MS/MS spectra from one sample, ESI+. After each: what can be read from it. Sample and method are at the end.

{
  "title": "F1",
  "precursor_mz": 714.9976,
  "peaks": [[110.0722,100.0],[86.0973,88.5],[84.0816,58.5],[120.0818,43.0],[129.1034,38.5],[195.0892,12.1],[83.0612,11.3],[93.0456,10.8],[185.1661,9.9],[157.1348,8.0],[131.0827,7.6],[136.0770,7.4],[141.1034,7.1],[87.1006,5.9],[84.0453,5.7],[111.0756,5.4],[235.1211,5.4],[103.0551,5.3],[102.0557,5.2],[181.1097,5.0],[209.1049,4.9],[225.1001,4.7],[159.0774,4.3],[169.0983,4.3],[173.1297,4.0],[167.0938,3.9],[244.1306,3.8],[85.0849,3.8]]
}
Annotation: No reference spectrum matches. Formula: undetermined. tR 1704 s.

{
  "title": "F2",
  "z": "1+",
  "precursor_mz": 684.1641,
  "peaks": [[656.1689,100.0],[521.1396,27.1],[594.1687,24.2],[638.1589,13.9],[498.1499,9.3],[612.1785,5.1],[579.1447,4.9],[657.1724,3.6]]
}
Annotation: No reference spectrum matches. Tentative formulas, best first: C22H38NO21S+, score 0.40. Losses from the precursor: CO to 656.1689, CH2O2 to 638.1589. tR 1728 s.

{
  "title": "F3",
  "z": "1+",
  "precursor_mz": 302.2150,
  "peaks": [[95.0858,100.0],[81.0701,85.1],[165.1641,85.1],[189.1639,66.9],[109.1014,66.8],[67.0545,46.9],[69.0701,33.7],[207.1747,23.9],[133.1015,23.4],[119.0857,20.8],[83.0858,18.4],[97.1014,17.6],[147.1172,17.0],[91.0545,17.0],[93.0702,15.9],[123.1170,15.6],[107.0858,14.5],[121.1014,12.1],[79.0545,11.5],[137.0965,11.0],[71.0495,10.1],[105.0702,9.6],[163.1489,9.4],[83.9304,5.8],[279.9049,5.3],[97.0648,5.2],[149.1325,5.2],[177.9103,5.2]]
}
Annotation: Ion formula probably C16H32NO2S+. tR 1743 s.
Peak assignments: 207.1747 C14H23O+ (loss of C2H9NOS); 189.1639 C14H21+ (loss of C2H11NO2S); 165.1641 C12H21+ (loss of C4H11NO2S); 163.1489 C12H19+ (loss of C4H13NO2S); 149.1325 C11H17+ (loss of C5H15NO2S); 147.1172 C11H15+ (loss of C5H17NO2S); 137.0965 C9H13O+ (loss of C7H19NOS); 133.1015 C10H13+ (loss of C6H19NO2S); 123.1170 C9H15+ (loss of C7H17NO2S); 121.1014 C9H13+ (loss of C7H19NO2S); 119.0857 C9H11+ (loss of C7H21NO2S); 109.1014 C8H13+ (loss of C8H19NO2S); 107.0858 C8H11+ (loss of C8H21NO2S); 105.0702 C8H9+ (loss of C8H23NO2S); 97.1014 C7H13+; 97.0648 C6H9O+; 95.0858 C7H11+; 93.0702 C7H9+; 91.0545 C7H7+; 83.0858 C6H11+; 81.0701 C6H9+; 79.0545 C6H7+; 71.0495 C4H7O+; 69.0701 C5H9+; 67.0545 C5H7+

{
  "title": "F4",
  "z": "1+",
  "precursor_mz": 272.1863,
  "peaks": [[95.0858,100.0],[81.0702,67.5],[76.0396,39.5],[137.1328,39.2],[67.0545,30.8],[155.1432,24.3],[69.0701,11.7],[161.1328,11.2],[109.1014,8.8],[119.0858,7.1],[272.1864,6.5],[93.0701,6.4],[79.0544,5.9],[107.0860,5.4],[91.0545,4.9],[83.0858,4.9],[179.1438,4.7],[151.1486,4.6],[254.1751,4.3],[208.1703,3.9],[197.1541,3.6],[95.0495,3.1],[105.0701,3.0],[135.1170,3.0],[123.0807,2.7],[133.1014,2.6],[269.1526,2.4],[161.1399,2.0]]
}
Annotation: A weak lead: FA 12:1;O amide of glycine, C14H25NO4, [M+H]+. tR 1766 s.
Peak assignments: 272.1864 C14H26NO4+ precursor; 254.1751 C14H24NO3+ (loss of H2O); 179.1438 C12H19O+ (loss of C2H7NO3); 161.1328 C12H17+ (loss of C2H9NO4); 155.1432 C10H19O+ (loss of C4H7NO3); 151.1486 C11H19+ (loss of C3H7NO4); 137.1328 C10H17+ (loss of C4H9NO4); 119.0858 C9H11+ (loss of C5H15NO4); 109.1014 C8H13+ (loss of C6H13NO4); 107.0860 C8H11+ (loss of C6H15NO4); 95.0858 C7H11+ (loss of C7H15NO4); 93.0701 C7H9+ (loss of C7H17NO4); 91.0545 C7H7+ (loss of C7H19NO4); 83.0858 C6H11+ (loss of C8H15NO4); 81.0702 C6H9+ (loss of C8H17NO4); 79.0544 C6H7+ (loss of C8H19NO4); 76.0396 C2H6NO2+ (loss of C12H20O2); 69.0701 C5H9+; 67.0545 C5H7+

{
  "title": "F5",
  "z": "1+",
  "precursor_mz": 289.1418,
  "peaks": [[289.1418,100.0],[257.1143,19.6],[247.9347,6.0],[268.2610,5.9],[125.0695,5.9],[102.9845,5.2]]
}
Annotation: Ion formula probably C15H22NaO4+. tR 1773 s.

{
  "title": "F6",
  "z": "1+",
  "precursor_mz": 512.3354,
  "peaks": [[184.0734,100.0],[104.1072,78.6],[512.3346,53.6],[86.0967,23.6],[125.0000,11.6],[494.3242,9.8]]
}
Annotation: A weak lead: LPC 16:0;O, C24H50NO8P, [M+H]+. tR 1781 s.
Peak assignments: 512.3346 C24H51NO8P+ precursor; 494.3242 C24H49NO7P+ (loss of H2O); 184.0734 C5H15NO4P+; 125.0000 C2H6O4P+; 104.1072 C5H14NO+; 86.0967 C5H12N+

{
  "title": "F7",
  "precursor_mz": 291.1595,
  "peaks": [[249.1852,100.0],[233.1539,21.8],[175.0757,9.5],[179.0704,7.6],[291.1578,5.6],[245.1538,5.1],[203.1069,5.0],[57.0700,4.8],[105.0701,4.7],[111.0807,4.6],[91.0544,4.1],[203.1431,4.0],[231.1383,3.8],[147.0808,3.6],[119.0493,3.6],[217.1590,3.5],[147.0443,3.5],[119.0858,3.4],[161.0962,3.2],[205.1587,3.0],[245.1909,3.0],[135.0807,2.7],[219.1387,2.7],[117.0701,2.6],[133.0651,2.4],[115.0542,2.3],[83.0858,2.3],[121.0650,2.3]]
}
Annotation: Ion formula C17H23O4+; adduct and structure open. Much of the strong signal is not assigned to this ion. tR 1791 s.

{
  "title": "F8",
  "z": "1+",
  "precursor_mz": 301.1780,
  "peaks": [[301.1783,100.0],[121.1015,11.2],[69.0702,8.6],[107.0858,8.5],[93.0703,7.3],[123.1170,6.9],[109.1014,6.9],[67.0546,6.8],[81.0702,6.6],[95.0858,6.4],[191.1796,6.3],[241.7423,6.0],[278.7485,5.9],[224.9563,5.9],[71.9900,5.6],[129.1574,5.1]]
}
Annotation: Ion formula probably C17H26NaO3+. tR 1794 s.
Peak assignments: 301.1783 C17H26NaO3+ precursor; 191.1796 C14H23+ (loss of C3H3NaO3); 123.1170 C9H15+ (loss of C8H11NaO3); 121.1015 C9H13+ (loss of C8H13NaO3); 109.1014 C8H13+ (loss of C9H13NaO3); 107.0858 C8H11+ (loss of C9H15NaO3); 95.0858 C7H11+; 93.0703 C7H9+; 81.0702 C6H9+; 69.0702 C5H9+; 67.0546 C5H7+

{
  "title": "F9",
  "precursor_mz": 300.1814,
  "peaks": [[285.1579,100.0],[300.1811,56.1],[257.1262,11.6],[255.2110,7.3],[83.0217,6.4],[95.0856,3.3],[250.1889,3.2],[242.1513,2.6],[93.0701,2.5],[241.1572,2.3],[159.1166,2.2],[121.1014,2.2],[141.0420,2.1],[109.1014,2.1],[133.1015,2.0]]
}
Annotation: Ion formula probably C15H26NO5+. This spectrum alone may not be enough to confirm it. tR 1799 s.
Peak assignments: 300.1811 C15H26NO5+ precursor; 285.1579 C14H23NO5+•; 257.1262 C12H19NO5+•

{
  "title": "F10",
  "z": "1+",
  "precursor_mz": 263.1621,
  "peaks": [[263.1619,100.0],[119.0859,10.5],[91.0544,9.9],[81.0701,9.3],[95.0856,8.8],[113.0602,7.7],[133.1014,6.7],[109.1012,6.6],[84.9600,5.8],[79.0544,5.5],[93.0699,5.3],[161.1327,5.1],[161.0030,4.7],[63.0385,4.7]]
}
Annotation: Ion formula probably C14H24NaO3+. Another ion of the same compound would help confirm this. tR 1805 s.
Peak assignments: 263.1619 C14H24NaO3+ precursor; 161.1327 C12H17+ (loss of C2H7NaO3); 133.1014 C10H13+ (loss of C4H11NaO3); 119.0859 C9H11+ (loss of C5H13NaO3); 113.0602 C6H9O2+ (loss of C8H15NaO); 109.1012 C8H13+ (loss of C6H11NaO3); 95.0856 C7H11+ (loss of C7H13NaO3); 93.0699 C7H9+ (loss of C7H15NaO3); 91.0544 C7H7+ (loss of C7H17NaO3); 81.0701 C6H9+ (loss of C8H15NaO3); 79.0544 C6H7+ (loss of C8H17NaO3)

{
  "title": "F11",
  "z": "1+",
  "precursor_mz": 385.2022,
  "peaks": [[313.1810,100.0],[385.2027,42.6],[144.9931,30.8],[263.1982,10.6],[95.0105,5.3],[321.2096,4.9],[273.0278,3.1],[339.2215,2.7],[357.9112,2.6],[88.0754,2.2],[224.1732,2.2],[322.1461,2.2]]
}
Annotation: Ion formula probably C18H34NaO5S+. tR 1837 s.
Candidates for C18H34O5S [M+Na]+, with the chance of each: CCCCCCCCCCCCOC(=O)CCS(=O)CCC(=O)O (in silico): 13%; something else: 87%
Peak assignments: 385.2027 C18H34NaO5S+ precursor; 321.2096 C16H33O4S+ (loss of C2HNaO); 313.1810 C15H30NaO3S+ (loss of C3H4O2); 263.1982 C15H28NaO2+ (loss of C3H6O3S); 144.9931 C3H6NaO3S+; 95.0105 C3H4NaO2+

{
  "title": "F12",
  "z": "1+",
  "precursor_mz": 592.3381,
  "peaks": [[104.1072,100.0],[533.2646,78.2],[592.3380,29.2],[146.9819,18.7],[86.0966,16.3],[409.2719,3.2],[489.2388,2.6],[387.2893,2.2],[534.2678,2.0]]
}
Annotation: A weak lead: LPC 22:5, C30H52NO7P, [M+Na]+. tR 1857 s.
Peak assignments: 592.3380 C30H52NNaO7P+ precursor; 533.2646 C27H43NaO7P+ (loss of C3H9N); 146.9819 C2H5NaO4P+; 104.1072 C5H14NO+; 86.0966 C5H12N+

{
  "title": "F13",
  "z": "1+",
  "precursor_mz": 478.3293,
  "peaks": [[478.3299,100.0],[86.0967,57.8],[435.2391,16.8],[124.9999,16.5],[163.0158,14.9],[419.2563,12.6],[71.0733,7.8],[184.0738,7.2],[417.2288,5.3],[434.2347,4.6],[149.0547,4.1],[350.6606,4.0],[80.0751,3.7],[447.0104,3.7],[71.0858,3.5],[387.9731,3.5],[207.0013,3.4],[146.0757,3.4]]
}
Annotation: Likely the lipid LPC 16:0 (C24H50NO7P, [M+H-H2O]+). tR 1861 s.
Peak assignments: 478.3299 C24H49NO6P+ precursor; 419.2563 C21H40O6P+ (loss of C3H9N); 184.0738 C5H15NO4P+; 163.0158 C5H8O4P+; 124.9999 C2H6O4P+; 86.0967 C5H12N+; 71.0858 C5H11+

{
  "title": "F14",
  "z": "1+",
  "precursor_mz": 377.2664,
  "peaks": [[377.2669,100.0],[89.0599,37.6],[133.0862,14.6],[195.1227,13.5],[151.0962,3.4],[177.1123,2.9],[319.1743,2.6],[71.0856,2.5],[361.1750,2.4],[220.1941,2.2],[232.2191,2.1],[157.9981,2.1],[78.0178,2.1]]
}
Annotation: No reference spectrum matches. Formula: undetermined. tR 1872 s.

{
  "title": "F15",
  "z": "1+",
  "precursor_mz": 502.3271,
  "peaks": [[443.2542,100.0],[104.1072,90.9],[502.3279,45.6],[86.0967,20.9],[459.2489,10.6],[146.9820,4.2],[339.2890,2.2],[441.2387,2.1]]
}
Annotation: Ion C24H50NNaO6P+, likely [M+Na]+ of C24H50NO6P; structure open. Likely class: Glycerophospholipids. tR 1877 s.
Peak assignments: 502.3279 C24H50NNaO6P+ precursor; 443.2542 C21H41NaO6P+ (loss of C3H9N); 146.9820 C2H5NaO4P+; 104.1072 C5H14NO+; 86.0967 C5H12N+

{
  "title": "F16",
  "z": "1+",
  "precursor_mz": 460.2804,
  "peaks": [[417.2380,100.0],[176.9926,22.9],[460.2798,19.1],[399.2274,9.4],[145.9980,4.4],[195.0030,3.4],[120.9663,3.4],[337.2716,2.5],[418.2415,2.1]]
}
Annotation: A weak lead: LPE O-16:1, C21H44NO6P, [M+Na]+. tR 1879 s.
Peak assignments: 460.2798 C21H44NNaO6P+ precursor; 417.2380 C19H39NaO6P+ (loss of C2H5N); 399.2274 C19H37NaO5P+ (loss of C2H7NO); 176.9926 C3H7NaO5P+; 145.9980 C2H6NNaO3P+

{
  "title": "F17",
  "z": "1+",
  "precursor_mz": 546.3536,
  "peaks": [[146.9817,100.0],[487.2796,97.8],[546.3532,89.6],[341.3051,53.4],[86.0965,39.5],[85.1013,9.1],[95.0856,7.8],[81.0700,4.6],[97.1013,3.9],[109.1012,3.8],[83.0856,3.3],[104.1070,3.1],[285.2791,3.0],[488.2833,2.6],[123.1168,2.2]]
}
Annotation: Ion C26H54NNaO7P+, likely [M+Na]+ of C26H54NO7P; structure open. Likely class: Glycerophospholipids. tR 1891 s.
Peak assignments: 546.3532 C26H54NNaO7P+ precursor; 487.2796 C23H45NaO7P+ (loss of C3H9N); 341.3051 C21H41O3+; 146.9817 C2H5NaO4P+; 95.0856 C7H11+; 86.0965 C5H12N+; 85.1013 C6H13+; 81.0700 C6H9+

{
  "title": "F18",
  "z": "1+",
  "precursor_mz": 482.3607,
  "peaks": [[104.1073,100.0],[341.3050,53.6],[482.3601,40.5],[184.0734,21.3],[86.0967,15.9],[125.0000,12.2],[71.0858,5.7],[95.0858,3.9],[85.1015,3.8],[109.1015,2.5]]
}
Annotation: A weak lead: LPC O-16:0, C24H52NO6P, [M+H]+. tR 1892 s.
Peak assignments: 482.3601 C24H53NO6P+ precursor; 341.3050 C21H41O3+ (loss of C3H12NO3P); 184.0734 C5H15NO4P+; 125.0000 C2H6O4P+; 104.1073 C5H14NO+; 86.0967 C5H12N+; 71.0858 C5H11+

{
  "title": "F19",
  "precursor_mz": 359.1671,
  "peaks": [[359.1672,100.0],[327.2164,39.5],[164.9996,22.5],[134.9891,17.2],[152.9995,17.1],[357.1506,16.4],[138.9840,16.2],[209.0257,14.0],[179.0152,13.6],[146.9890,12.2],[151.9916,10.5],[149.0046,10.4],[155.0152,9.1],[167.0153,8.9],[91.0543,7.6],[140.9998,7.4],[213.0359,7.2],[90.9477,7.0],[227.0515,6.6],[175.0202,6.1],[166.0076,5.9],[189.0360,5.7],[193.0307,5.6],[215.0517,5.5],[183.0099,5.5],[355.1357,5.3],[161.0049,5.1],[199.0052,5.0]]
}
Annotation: Likely iron adduct ion: FeC18H29N3O+. tR 1896 s.

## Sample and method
Sample origin: Mus musculus
MS platform: Orbitrap ID-X
Preparation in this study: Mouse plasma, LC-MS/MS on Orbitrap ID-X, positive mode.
Treatment: Bothrops atrox venom
Material: plasma
Time: 1 h
Method: positive mode, Orbitrap ID-X
Title: Snake Metabolomics bothrops Daboia
Accession: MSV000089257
